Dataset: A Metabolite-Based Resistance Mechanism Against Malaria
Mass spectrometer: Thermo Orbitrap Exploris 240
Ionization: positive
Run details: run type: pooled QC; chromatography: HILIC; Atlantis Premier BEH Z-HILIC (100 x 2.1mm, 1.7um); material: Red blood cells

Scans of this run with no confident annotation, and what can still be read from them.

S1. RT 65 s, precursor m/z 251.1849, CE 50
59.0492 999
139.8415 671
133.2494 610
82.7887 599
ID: Ion formula C12H27O5+; adduct and structure open. This scan alone may not settle the call. Some main peaks are unassigned, so the spectrum may be mixed.

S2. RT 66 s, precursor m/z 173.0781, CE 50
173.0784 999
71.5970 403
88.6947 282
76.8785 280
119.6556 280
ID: Ion formula C6H14NaO4+; adduct and structure open. Another ion of the same compound would help confirm this. Some main peaks are unassigned, so the spectrum may be mixed.

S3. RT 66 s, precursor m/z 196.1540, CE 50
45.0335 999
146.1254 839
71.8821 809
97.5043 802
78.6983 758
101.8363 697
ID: Ion formula probably C8H22NO4+. Some main peaks are unassigned, so the spectrum may be mixed. The spectrum may be mixed.

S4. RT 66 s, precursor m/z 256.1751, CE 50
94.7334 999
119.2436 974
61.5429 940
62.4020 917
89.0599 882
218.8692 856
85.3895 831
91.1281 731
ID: Ion formula C10H26NO6+; adduct and structure open. This scan alone may not settle the call. Some main peaks are unassigned, so the spectrum may be mixed.

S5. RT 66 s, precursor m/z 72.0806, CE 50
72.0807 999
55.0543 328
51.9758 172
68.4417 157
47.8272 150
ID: Ion formula C4H10N+; adduct and structure open. This scan alone may not settle the call.

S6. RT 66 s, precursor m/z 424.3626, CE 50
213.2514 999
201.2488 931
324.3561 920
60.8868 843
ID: Ion formula probably C22H50NO6+. This scan alone may not settle the call. Some main peaks are unassigned, so the spectrum may be mixed.

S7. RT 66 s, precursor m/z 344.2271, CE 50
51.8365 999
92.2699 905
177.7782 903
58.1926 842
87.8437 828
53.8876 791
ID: Ion formula C14H34NO8+; adduct and structure open. This scan alone may not settle the call. Some main peaks are unassigned, so the spectrum may be mixed.

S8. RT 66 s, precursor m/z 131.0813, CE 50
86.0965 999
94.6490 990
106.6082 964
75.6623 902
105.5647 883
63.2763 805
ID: Ion formula C5H11N2O2+; adduct and structure open. Another ion of the same compound would help confirm this. The spectrum may be mixed.

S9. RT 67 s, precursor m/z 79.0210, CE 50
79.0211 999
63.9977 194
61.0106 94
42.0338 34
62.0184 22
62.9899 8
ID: Likely Dimethyl sulfoxide, C[S+](C)[O-] (C2H6OS, [M+H]+).
Annotated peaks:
- 61.0106 = C2H5S+ loss of H2O
- 79.0211 = C2H7OS+ (precursor)
Structure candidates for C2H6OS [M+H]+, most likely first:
- 77% Dimethyl sulfoxide, C[S+](C)[O-]
- 23% none of these

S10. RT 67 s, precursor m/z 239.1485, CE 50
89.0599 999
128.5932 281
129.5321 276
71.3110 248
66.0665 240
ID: Ion formula C10H23O6+; adduct and structure open. This scan alone may not settle the call.

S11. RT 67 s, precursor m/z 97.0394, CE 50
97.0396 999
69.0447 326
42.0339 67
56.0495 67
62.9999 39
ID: Likely formula C4H4N2O ([M+H]+, ion C4H5N2O+).
Annotated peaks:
- 42.0339 = C2H4N+ loss of C2HNO
- 69.0447 = C3H5N2+ loss of CO
- 97.0396 = C4H5N2O+ (precursor)

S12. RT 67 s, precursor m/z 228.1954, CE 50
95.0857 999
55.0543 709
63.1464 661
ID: Ion formula C13H26NO2+; adduct and structure open. This scan alone may not settle the call.
Annotated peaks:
- 55.0543 = C4H7+
- 95.0857 = C7H11+

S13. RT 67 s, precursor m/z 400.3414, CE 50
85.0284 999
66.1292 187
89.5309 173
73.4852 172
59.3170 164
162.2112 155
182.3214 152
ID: Ion formula C23H46NO4+; adduct and structure open. This scan alone may not settle the call. Some main peaks are unassigned, so the spectrum may be mixed.

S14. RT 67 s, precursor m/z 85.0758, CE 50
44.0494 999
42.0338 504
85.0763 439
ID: Ion formula C4H9N2+; adduct and structure open.
Annotated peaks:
- 42.0338 = C2H4N+ loss of C2H5N
- 44.0494 = C2H6N+ loss of C2H3N
- 85.0763 = C4H9N2+ (precursor)

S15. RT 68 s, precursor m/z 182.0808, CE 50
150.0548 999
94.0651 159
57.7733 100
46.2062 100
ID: Likely formula C9H11NO3 ([M+H]+, ion C9H12NO3+).
Annotated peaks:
- 94.0651 = C6H8N+ loss of C3H4O3
- 150.0548 = C8H8NO2+ loss of CH4O

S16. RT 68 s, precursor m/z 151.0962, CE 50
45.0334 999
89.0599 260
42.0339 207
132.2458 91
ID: Tentatively Triethylene glycol, OCCOCCOCCO (C6H14O4, [M+H]+).
Annotated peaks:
- 45.0334 = C2H5O+
- 89.0599 = C4H9O2+ loss of C2H6O2
Structure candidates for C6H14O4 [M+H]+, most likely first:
- 55% Triethylene glycol, OCCOCCOCCO
- 45% none of these

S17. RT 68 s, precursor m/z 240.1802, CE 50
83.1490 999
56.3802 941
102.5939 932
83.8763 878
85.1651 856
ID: Ion formula probably C10H26NO5+. This scan alone may not settle the call. Some main peaks are unassigned, so the spectrum may be mixed.

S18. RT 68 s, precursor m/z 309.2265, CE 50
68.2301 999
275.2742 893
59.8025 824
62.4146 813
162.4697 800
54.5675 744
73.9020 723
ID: Ion formula probably C15H33O6+. This scan alone may not settle the call. Some main peaks are unassigned, so the spectrum may be mixed.

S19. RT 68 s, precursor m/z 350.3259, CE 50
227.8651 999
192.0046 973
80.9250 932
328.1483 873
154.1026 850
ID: Ion formula probably C19H44NO4+. Another ion of the same compound would help confirm this. Some main peaks are unassigned, so the spectrum may be mixed.

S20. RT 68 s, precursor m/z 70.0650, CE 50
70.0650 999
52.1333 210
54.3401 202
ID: Ion formula probably C4H8N+. Possibly formed in the source.

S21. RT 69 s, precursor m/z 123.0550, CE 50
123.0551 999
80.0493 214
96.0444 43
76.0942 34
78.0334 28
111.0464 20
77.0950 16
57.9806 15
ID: Likely Nicotinamide, NC(=O)c1cccnc1 or a close isomer (C6H6N2O, [M+H]+).
Annotated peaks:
- 78.0334 = C5H4N+ loss of CH3NO
- 80.0493 = C5H6N+ loss of HNCO
- 96.0444 = C5H6NO+ loss of HCN
- 123.0551 = C6H7N2O+ (precursor)
Structure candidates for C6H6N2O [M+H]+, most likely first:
- 43% Nicotinamide, NC(=O)c1cccnc1
- 57% none of these

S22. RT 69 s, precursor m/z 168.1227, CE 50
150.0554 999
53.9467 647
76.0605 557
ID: Ion formula probably C6H18NO4+. This scan alone may not settle the call. Some main peaks are unassigned, so the spectrum may be mixed.

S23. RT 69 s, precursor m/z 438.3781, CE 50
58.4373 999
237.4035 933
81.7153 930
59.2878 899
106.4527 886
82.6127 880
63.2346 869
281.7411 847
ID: Ion formula C23H52NO6+; adduct and structure open. This scan alone may not settle the call. Some main peaks are unassigned, so the spectrum may be mixed.

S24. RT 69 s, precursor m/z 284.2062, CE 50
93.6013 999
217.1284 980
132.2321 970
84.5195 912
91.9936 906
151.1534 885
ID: Ion formula probably C12H30NO6+. This scan alone may not settle the call. Some main peaks are unassigned, so the spectrum may be mixed. The spectrum may be mixed.

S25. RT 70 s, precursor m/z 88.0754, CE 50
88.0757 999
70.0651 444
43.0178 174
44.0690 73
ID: Likely formula C4H9NO ([M+H]+, ion C4H10NO+).
Annotated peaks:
- 43.0178 = C2H3O+ loss of C2H7N
- 70.0651 = C4H8N+ loss of H2O
- 88.0757 = C4H10NO+ (precursor)
Structure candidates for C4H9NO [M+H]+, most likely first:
- 14% 2-(1-Aziridinyl)ethanol, OCCN1CC1
- 86% none of these

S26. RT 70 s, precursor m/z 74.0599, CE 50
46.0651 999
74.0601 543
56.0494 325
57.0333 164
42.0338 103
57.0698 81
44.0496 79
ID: Likely formula C3H7NO ([M+H]+, ion C3H8NO+). This scan alone may not settle the call. The spectrum may be mixed.
Annotated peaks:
- 42.0338 = C2H4N+ loss of CH4O
- 44.0496 = C2H6N+ loss of CH2O
- 46.0651 = C2H8N+ loss of CO
- 56.0494 = C3H6N+ loss of H2O
- 57.0333 = C3H5O+ loss of NH3
- 74.0601 = C3H8NO+ (precursor)
Structure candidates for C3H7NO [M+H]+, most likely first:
- 44% Dimethylformamide, CN(C)C=O
- 10% N-Methylacetamide, CNC(C)=O
- 46% none of these

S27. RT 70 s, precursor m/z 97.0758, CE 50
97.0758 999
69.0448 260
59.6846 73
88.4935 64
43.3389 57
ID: Likely formula C5H8N2 ([M+H]+, ion C5H9N2+). This scan alone may not settle the call. The spectrum may be mixed.
Annotated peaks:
- 69.0448 = C3H5N2+ loss of C2H4
- 97.0758 = C5H9N2+ (precursor)
Structure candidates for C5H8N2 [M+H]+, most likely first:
- 12% 1-ethylimidazole, CCn1ccnc1
- 5% 5-ethyl-1H-imidazole, CCc1cnc[nH]1
- 5% 2-ethyl-1H-imidazole, CCc1ncc[nH]1
- 78% none of these

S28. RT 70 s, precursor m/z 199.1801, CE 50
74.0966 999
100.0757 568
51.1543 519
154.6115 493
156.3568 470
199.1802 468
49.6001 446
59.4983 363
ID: Likely formula C11H22N2O ([M+H]+, ion C11H23N2O+). Some main peaks are unassigned, so the spectrum may be mixed.

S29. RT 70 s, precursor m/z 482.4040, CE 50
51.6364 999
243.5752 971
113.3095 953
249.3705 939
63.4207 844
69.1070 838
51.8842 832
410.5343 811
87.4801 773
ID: Ion formula probably C25H56NO7+. This scan alone may not settle the call. Some main peaks are unassigned, so the spectrum may be mixed.
